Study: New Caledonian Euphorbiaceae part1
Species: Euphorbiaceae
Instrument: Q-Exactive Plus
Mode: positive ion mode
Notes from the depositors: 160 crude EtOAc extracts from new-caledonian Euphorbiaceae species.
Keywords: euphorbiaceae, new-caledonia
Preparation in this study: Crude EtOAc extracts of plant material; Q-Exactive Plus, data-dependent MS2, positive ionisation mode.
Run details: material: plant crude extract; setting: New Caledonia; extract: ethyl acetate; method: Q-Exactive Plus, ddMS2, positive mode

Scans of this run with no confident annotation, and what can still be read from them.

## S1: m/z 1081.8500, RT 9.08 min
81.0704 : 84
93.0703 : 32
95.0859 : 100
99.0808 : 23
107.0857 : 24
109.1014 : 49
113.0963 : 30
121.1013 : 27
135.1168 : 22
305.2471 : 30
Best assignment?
Small ions: 113.0963 C7H13O+, 109.1014 C8H13+, 107.0857 C8H11+, 99.0808 C6H11O+, 95.0859 C7H11+, 93.0703 C7H9+, 81.0704 C6H9+.

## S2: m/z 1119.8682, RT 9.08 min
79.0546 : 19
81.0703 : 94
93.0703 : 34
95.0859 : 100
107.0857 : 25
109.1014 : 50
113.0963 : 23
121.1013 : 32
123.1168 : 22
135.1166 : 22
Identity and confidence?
Small ions: 113.0963 C7H13O+, 109.1014 C8H13+, 107.0857 C8H11+, 95.0859 C7H11+, 93.0703 C7H9+, 81.0703 C6H9+, 79.0546 C6H7+.

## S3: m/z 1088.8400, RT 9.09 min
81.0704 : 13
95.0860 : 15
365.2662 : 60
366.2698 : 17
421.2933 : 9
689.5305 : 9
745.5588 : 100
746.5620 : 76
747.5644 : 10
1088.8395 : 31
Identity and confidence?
C63H116NaO12+; most likely C63H116O12 as [M+Na]+. No structure assigned. Class: Glycerolipids. The selected precursor is its M+1 isotope peak.

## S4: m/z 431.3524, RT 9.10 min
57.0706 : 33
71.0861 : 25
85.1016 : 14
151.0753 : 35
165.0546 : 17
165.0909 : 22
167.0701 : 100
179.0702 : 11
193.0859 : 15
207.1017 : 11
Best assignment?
Small ions: 85.1016 C6H13+, 71.0861 C5H11+.

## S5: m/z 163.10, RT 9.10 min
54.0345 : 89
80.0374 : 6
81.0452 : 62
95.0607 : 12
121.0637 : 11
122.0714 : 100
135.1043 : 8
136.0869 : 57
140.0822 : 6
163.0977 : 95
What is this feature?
Small ions: 95.0607 C5H7N2+, 81.0452 C4H5N2+.

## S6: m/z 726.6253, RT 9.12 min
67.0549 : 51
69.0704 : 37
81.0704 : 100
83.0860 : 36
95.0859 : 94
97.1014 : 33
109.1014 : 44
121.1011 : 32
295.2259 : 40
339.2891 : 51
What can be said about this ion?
Small ions: 109.1014 C8H13+, 97.1014 C7H13+, 95.0859 C7H11+, 83.0860 C6H11+, 81.0704 C6H9+, 69.0704 C5H9+, 67.0549 C5H7+.

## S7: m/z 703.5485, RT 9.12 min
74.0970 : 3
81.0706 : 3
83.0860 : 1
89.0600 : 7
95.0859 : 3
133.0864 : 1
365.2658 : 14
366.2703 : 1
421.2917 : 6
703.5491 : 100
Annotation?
Small ions: 133.0864 C6H13O3+, 95.0859 C7H11+, 89.0600 C4H9O2+, 83.0860 C6H11+, 74.0970 C4H12N+.

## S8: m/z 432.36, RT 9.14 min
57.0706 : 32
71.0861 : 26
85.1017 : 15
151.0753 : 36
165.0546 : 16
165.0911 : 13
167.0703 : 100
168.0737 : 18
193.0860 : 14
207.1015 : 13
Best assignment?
Small ions: 85.1017 C6H13+, 71.0861 C5H11+.

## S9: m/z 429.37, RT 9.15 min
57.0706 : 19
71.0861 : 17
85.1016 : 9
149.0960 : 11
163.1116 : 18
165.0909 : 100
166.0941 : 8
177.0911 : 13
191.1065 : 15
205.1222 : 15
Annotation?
Small ions: 163.1116 C11H15O+, 149.0960 C10H13O+, 85.1016 C6H13+, 71.0861 C5H11+.

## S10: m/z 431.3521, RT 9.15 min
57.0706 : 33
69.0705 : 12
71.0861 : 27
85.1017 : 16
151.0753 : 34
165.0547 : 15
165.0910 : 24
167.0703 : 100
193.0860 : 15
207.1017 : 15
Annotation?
Small ions: 85.1017 C6H13+, 71.0861 C5H11+, 69.0705 C5H9+.

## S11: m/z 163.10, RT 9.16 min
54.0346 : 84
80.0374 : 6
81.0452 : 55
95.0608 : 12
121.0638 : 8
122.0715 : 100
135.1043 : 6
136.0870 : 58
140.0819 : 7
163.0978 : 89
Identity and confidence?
Small ions: 122.0715 C6H8N3+, 95.0608 C5H7N2+, 81.0452 C4H5N2+.

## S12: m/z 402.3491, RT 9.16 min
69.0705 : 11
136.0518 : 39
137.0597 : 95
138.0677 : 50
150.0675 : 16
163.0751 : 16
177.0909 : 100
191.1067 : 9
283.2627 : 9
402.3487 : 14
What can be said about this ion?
Small ions: 69.0705 C5H9+.

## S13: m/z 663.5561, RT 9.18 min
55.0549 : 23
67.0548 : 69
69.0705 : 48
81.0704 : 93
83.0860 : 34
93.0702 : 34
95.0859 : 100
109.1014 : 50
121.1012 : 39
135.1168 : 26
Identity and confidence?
Small ions: 109.1014 C8H13+, 95.0859 C7H11+, 93.0702 C7H9+, 83.0860 C6H11+, 81.0704 C6H9+, 69.0705 C5H9+, 67.0548 C5H7+.

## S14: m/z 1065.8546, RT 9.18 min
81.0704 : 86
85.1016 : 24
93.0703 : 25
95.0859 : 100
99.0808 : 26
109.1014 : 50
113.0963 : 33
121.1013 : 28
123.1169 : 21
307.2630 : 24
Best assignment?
Small ions: 113.0963 C7H13O+, 109.1014 C8H13+, 99.0808 C6H11O+, 95.0859 C7H11+, 93.0703 C7H9+, 85.1016 C6H13+, 81.0704 C6H9+.

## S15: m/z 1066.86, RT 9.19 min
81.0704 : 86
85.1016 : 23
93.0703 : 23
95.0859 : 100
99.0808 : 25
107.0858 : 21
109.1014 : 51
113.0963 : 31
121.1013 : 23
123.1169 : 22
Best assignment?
Small ions: 113.0963 C7H13O+, 109.1014 C8H13+, 107.0858 C8H11+, 99.0808 C6H11O+, 95.0859 C7H11+, 93.0703 C7H9+, 85.1016 C6H13+, 81.0704 C6H9+.

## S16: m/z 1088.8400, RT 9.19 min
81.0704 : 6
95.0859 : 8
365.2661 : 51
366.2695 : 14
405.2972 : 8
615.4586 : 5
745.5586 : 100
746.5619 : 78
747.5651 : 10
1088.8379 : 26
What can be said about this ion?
C63H116NaO12+; most likely C63H116O12 as [M+Na]+. No structure assigned. Class: Glycerolipids. The selected precursor is its M+1 isotope peak.

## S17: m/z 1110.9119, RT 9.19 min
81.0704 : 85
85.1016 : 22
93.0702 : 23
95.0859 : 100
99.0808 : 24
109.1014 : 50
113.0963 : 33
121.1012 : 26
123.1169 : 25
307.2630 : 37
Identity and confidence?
Small ions: 113.0963 C7H13O+, 109.1014 C8H13+, 99.0808 C6H11O+, 95.0859 C7H11+, 93.0702 C7H9+, 85.1016 C6H13+, 81.0704 C6H9+.

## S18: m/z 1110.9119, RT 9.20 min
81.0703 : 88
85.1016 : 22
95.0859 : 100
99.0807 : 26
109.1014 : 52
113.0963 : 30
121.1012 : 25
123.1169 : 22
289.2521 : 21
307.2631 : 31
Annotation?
Small ions: 113.0963 C7H13O+, 109.1014 C8H13+, 99.0807 C6H11O+, 95.0859 C7H11+, 85.1016 C6H13+, 81.0703 C6H9+.

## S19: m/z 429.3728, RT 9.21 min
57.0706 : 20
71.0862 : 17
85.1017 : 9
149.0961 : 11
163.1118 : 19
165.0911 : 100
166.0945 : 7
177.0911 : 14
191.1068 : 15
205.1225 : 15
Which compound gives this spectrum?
Small ions: 163.1118 C11H15O+, 149.0961 C10H13O+, 85.1017 C6H13+, 71.0862 C5H11+.

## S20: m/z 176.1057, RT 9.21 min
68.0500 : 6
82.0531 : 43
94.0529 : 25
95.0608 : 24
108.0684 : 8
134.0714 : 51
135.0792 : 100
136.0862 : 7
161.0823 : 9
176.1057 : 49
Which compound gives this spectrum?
Small ions: 161.0823 C8H9N4+, 134.0714 C7H8N3+, 68.0500 C4H6N+.

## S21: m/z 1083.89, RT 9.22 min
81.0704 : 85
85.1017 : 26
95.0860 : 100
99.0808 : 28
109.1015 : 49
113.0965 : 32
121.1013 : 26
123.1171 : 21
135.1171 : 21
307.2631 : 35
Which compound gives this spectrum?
Small ions: 113.0965 C7H13O+, 109.1015 C8H13+, 99.0808 C6H11O+, 95.0860 C7H11+, 85.1017 C6H13+, 81.0704 C6H9+.

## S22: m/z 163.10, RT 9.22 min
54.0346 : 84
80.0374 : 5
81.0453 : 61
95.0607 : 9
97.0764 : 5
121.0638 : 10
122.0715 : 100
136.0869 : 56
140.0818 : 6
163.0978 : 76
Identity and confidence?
Small ions: 122.0715 C6H8N3+, 95.0607 C5H7N2+, 81.0453 C4H5N2+.

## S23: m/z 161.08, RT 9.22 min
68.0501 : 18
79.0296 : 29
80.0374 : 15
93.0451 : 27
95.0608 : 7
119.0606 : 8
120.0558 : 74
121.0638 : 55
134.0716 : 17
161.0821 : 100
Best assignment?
Small ions: 95.0608 C5H7N2+, 93.0451 C5H5N2+, 79.0296 C4H3N2+, 68.0501 C4H6N+.

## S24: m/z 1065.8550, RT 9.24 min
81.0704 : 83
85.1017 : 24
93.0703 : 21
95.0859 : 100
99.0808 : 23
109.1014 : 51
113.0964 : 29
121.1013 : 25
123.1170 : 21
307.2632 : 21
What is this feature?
Small ions: 113.0964 C7H13O+, 109.1014 C8H13+, 99.0808 C6H11O+, 95.0859 C7H11+, 93.0703 C7H9+, 85.1017 C6H13+, 81.0704 C6H9+.

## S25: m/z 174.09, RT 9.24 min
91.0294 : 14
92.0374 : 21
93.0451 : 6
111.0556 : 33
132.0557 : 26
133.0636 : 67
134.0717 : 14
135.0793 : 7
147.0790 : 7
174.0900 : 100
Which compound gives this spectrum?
Small ions: 134.0717 C7H8N3+, 132.0557 C7H6N3+.

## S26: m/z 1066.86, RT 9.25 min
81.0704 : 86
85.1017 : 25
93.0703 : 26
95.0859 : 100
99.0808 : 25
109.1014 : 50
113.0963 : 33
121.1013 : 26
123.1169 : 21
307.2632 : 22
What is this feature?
Small ions: 113.0963 C7H13O+, 109.1014 C8H13+, 99.0808 C6H11O+, 95.0859 C7H11+, 93.0703 C7H9+, 85.1017 C6H13+, 81.0704 C6H9+.

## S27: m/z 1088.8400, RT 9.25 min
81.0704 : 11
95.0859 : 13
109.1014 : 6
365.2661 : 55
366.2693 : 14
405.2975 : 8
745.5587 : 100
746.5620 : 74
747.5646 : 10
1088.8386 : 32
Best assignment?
C63H116NaO12+; most likely C63H116O12 as [M+Na]+. No structure assigned. Class: Glycerolipids. The selected precursor is its M+1 isotope peak.

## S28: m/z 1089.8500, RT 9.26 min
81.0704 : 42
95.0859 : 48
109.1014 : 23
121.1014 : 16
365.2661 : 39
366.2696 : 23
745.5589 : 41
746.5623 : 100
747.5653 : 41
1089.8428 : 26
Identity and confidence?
Small ions: 109.1014 C8H13+, 95.0859 C7H11+, 81.0704 C6H9+.

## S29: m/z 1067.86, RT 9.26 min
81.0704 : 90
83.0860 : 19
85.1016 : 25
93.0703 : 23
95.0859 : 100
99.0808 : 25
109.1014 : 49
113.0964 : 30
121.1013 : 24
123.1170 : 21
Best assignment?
Small ions: 113.0964 C7H13O+, 109.1014 C8H13+, 99.0808 C6H11O+, 95.0859 C7H11+, 93.0703 C7H9+, 85.1016 C6H13+, 83.0860 C6H11+, 81.0704 C6H9+.

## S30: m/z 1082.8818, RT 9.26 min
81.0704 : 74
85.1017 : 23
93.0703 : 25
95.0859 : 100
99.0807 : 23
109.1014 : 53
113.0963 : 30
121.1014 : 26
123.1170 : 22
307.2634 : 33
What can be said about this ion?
Small ions: 113.0963 C7H13O+, 109.1014 C8H13+, 99.0807 C6H11O+, 95.0859 C7H11+, 93.0703 C7H9+, 85.1017 C6H13+, 81.0704 C6H9+.

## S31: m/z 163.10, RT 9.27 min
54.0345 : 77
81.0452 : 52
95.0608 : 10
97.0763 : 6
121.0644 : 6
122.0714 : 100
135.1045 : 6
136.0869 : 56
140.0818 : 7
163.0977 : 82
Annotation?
Small ions: 95.0608 C5H7N2+, 81.0452 C4H5N2+.

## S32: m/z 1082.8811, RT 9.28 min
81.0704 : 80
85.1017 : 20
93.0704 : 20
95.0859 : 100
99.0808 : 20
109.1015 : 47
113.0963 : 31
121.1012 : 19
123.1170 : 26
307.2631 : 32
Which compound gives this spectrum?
Small ions: 113.0963 C7H13O+, 109.1015 C8H13+, 99.0808 C6H11O+, 95.0859 C7H11+, 93.0704 C7H9+, 85.1017 C6H13+, 81.0704 C6H9+.

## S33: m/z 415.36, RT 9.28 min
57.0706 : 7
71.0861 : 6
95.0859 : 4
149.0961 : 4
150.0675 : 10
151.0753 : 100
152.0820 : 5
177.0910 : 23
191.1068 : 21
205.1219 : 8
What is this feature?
Small ions: 152.0820 C7H10N3O+, 71.0861 C5H11+.

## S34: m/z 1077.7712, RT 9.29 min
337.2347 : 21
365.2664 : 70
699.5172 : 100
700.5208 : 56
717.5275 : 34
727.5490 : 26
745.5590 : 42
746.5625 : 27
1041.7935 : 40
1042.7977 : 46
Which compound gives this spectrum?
No confident match or formula.
